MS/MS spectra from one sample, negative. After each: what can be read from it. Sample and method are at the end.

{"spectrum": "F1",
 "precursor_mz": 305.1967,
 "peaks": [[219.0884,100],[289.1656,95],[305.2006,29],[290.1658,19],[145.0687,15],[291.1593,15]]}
Best ion formula, uncertain: C15H29O6-. A better scan would help confirm this. RT = 646 s.
Peaks: 305.2006: C15H29O6- (precursor) | 289.1656: C14H25O6- (CH4 lost) | 219.0884: C9H15O6- (C6H14 lost)

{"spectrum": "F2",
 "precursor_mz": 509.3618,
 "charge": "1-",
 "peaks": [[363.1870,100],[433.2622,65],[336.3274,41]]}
The ion is C27H54ClO6-. This ion alone may not settle the call. Some main peaks are unassigned, so the spectrum may be mixed. RT = 647 s

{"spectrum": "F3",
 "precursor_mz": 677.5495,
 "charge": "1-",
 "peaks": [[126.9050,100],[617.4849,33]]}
Best ion formula, uncertain: C39H78ClO6-. This ion alone may not settle the call. Some main peaks are unassigned, so the spectrum may be mixed. RT = 647 s

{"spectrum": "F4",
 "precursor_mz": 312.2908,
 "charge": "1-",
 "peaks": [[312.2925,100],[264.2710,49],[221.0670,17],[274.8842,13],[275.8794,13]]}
The ion is C19H38NO2-. A better scan would help confirm this. RT = 649 s

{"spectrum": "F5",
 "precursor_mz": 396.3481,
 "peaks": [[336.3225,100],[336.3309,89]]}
Best ion formula, uncertain: C24H46NO3-. Some main peaks are unassigned, so the spectrum may be mixed. RT = 649 s

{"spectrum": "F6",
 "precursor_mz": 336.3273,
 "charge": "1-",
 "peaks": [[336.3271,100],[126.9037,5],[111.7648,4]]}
Best ion formula, uncertain: C22H42NO-. This ion alone may not settle the call. RT = 651 s

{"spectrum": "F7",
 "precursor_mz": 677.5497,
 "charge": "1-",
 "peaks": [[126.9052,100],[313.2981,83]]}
Best ion formula, uncertain: C39H78ClO6-. This ion alone may not settle the call. RT = 651 s

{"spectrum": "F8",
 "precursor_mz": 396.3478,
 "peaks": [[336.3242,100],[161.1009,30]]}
The ion is C24H46NO3-. A better scan would help confirm this. RT = 651 s

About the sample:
Species: Asparagopsis taxiformis
Mass spectrometer: Bruker timsTOF
Sampling year: 2023
Time: Spring
Material: gametophyte thalli
Sample: fractiontype: F'
Study: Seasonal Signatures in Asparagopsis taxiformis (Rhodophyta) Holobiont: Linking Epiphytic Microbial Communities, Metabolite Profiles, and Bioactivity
